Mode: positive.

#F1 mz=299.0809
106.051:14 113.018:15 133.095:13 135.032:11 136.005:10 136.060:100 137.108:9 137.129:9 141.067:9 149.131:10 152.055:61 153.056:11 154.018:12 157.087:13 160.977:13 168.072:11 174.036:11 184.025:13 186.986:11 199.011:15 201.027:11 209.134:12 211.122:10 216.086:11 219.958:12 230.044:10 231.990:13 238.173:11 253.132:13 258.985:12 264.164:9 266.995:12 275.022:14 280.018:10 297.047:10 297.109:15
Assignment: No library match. Formula: undetermined. Fragments with one fitting formula: 157.087 C8H13O3+, 137.108 C8H13N2+. Elutes at 2.3 min.

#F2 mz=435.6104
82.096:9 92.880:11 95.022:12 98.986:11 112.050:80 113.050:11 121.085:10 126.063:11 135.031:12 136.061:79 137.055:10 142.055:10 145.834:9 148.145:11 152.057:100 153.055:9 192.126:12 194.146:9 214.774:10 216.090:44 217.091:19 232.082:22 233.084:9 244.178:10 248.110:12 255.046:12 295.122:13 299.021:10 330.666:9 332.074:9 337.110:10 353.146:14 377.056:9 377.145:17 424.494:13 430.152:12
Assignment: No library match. Formula: undetermined. Fragments with one fitting formula: 148.145 C6H18N3O+, 121.085 C5H13O3+. Elutes at 2.4 min.

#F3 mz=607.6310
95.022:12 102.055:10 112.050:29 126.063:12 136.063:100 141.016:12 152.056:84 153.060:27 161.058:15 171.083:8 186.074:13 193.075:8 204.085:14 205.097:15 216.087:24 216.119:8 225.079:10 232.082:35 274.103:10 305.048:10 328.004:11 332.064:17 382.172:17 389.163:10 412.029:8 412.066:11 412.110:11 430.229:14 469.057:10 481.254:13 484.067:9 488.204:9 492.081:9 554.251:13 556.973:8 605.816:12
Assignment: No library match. Formula: undetermined. Fragments with one fitting formula: 112.050 C4H6N3O+, 102.055 C4H8NO2+. Elutes at 2.6 min.

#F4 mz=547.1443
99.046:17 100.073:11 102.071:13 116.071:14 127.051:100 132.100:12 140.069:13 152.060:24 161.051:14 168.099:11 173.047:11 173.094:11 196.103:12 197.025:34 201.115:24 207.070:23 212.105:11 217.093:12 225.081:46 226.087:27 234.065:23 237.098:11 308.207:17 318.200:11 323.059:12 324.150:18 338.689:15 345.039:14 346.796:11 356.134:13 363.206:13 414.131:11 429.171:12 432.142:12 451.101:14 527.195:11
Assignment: Best ion formula, uncertain: C20H28N4O12P+. Elutes at 2.6 min.
Annotated peaks: 432.142 = C18H27NO9P+; 429.171 = C18H27N3O9+•; 414.131 = C18H25NO8P+; 356.134 = C16H22NO8+; 226.087 = C14H12NO2+; 168.099 = C4H14N3O4+; 140.069 = C5H8N4O+•; 116.071 = C5H10NO2+
Possible structures for C20H27N4O12P [M+H]+ (probability): Cc1cn(C2CC(O)C(COP(=O)(O)OC3CC(n4cc(C)c(=O)[nH]c4=O)OC3CO)O2)c(=O)[nH]c1=O (0.38); Cc1cn(C2CC(OP(=O)(O)OC3CC(n4cc(C)c(=O)[nH]c4=O)OC3CO)C(CO)O2)c(=O)[nH]c1=O (0.08); Cc1cn(C2CC(OP(=O)(O)OCC3(CO)Cc4c(C)c(=O)[nH]c(=O)n4CO3)C(CO)O2)c(=O)[nH]c1=O (0.07); Cc1cn(C2CC(O)C(COP(=O)(O)OCC3OC(n4cc(C)c(=O)[nH]c4=O)CC3O)O2)c(=O)[nH]c1=O (0.06); none of these (0.41)

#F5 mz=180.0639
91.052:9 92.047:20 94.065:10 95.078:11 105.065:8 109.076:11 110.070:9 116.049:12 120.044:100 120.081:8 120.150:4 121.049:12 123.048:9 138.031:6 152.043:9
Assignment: Likely N-Acetylanthranilic acid, CC(=O)Nc1ccccc1C(=O)O (C9H9NO3, [M+H]+). Elutes at 2.9 min.
Annotated peaks: 120.044 = C7H6NO+ (C2H4O2 lost); 116.049 = C8H6N+ (CH2O2 + H2O lost); 94.065 = C6H8N+ (C3H2O3 lost)
Possible structures for C9H9NO3 [M+H]+ (probability): N-Acetylanthranilic acid, CC(=O)Nc1ccccc1C(=O)O (0.75); none of these (0.25)

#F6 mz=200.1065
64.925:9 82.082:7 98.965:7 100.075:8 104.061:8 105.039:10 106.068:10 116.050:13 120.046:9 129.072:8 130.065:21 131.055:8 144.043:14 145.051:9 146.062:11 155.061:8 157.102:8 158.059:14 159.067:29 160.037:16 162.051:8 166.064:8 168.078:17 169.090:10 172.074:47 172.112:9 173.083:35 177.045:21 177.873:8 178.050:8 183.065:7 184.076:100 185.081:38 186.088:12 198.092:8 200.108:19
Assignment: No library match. Formula: undetermined. Neutral losses: C2H4 to 172.074, C3H6 to 158.059, C4H8 to 144.043. Fragments with one fitting formula: 172.112 C12H14N+, 130.065 C9H8N+, 116.050 C8H6N+. Often a marker: 130.065 (indole methylene); isomers are possible. Elutes at 3.6 min.

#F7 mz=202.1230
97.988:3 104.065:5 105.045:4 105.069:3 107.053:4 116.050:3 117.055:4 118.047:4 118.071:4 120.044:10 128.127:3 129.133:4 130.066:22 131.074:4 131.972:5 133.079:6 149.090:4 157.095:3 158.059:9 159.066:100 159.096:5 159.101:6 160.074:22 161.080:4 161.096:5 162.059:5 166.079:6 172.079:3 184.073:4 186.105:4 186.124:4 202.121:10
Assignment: Composition C13H16NO+; not identified further. A better scan would help confirm this. Elutes at 3.6 min.

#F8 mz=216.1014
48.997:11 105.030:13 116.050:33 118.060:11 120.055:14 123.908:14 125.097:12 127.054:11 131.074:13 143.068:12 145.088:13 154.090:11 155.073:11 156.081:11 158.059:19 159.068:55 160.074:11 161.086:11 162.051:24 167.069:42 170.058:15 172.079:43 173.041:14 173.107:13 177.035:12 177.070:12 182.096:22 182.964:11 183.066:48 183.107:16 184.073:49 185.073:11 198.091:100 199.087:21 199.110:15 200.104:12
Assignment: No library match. Formula: undetermined. Neutral losses: H2O to 198.091, C2H6O to 170.058, C2H4O2 to 156.081. Fragments with one fitting formula: 156.081 C11H10N+, 127.054 C10H7+, 125.097 C8H13O+, 116.050 C8H6N+. Elutes at 3.7 min.

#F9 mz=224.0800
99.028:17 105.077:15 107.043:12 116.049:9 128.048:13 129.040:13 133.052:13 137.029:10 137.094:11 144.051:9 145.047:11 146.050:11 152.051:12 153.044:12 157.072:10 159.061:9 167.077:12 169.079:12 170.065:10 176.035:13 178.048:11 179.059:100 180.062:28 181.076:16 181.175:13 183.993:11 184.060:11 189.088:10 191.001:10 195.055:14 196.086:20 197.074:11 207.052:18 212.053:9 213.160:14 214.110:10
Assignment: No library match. Formula: undetermined. Neutral losses: NH3 to 207.052, CH3NO to 179.059. Fragments with one fitting formula: 116.049 C8H6N+. Elutes at 4.0 min.

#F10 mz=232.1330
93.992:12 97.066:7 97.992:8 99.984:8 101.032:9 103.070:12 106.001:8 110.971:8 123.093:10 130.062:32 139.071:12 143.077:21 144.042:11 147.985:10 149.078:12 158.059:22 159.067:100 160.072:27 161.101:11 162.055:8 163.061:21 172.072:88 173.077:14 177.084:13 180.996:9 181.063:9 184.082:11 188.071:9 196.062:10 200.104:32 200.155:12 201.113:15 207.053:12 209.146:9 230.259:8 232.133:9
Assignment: Ion C14H18NO2+, likely [M+H]+ of C14H17NO2; structure open. Some main peaks are unassigned, so the spectrum may be mixed. Elutes at 4.3 min.

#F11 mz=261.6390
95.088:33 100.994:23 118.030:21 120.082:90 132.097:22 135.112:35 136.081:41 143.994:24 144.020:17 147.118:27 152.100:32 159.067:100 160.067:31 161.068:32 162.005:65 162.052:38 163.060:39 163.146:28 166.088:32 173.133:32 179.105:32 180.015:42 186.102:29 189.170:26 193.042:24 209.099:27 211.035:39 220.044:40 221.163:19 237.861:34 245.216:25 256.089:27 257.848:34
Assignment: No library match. Formula: undetermined. Elutes at 4.7 min.

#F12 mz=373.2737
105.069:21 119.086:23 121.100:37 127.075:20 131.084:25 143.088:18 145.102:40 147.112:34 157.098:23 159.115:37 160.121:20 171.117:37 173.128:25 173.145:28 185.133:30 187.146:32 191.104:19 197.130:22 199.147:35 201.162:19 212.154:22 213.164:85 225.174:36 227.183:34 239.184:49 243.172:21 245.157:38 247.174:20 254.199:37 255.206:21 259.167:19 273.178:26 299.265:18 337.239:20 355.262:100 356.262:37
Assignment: Composition C24H37O3+; not identified further. Some main peaks are unassigned, so the spectrum may be mixed. Elutes at 5.1 min.

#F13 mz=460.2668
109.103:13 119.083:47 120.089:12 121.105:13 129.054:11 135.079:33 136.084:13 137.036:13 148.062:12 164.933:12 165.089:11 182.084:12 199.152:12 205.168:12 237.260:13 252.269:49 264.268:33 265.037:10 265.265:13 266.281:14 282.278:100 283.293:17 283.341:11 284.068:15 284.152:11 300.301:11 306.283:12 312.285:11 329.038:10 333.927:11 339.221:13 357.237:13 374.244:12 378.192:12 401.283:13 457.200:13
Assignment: Best ion formula, uncertain: C26H38NO6+. A better scan would help confirm this. Some main peaks are unassigned, so the spectrum may be mixed. Elutes at 5.6 min.

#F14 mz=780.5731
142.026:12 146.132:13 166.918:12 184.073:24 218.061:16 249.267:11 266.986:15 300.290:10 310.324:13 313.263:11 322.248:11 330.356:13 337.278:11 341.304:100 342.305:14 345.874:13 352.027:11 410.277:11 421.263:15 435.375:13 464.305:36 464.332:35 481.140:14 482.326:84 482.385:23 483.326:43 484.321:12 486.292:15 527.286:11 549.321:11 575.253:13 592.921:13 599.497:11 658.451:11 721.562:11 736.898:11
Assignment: Best ion formula, uncertain: C41H83NO10P+. Elutes at 6.5 min.
Annotated peaks: 482.385 = C28H52NO5+; 482.326 = C23H49NO7P+; 341.304 = C21H41O3+; 337.278 = C24H35N+•; 322.248 = C16H37NO3P+; 300.290 = C18H38NO2+; 218.061 = C15H8NO+; 184.073 = C5H15NO4P+

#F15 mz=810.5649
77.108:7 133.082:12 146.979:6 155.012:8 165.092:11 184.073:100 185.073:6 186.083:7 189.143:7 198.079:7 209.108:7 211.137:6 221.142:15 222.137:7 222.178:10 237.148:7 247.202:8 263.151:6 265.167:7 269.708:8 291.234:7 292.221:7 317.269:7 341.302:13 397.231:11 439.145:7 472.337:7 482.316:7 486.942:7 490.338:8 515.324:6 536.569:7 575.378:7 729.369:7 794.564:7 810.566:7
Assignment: Best ion formula, uncertain: C45H81NO9P+. Elutes at 6.6 min.
Annotated peaks: 810.566 = C45H81NO9P+ (precursor); 472.337 = C22H51NO7P+; 317.269 = C18H37O4+; 237.148 = C14H21O3+; 184.073 = C5H15NO4P+

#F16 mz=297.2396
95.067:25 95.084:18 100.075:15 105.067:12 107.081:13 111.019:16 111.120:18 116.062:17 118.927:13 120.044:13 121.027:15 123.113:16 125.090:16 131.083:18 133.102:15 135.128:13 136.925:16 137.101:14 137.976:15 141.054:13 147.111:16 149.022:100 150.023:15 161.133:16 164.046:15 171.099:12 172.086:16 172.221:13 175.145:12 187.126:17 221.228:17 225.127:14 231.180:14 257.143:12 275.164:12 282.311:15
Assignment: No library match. Formula: undetermined. Elutes at 6.7 min.

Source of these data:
Study organism: Pseudomonas aeruginosa group
Instrument: maXis
Setting: pH 7.5
Health: cystic fibrosis
Material: sputum culture in artificial CF medium
Study: WinCF pH Experiments
